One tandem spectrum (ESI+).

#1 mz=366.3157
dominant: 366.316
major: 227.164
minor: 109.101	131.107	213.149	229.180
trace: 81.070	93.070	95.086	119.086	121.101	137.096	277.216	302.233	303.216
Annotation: Ion formula probably C26H40N+. A better scan would help confirm this. tR 612 s.

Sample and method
Source given for the study: environmental samples
Mass spectrometer: Q Exactive
Study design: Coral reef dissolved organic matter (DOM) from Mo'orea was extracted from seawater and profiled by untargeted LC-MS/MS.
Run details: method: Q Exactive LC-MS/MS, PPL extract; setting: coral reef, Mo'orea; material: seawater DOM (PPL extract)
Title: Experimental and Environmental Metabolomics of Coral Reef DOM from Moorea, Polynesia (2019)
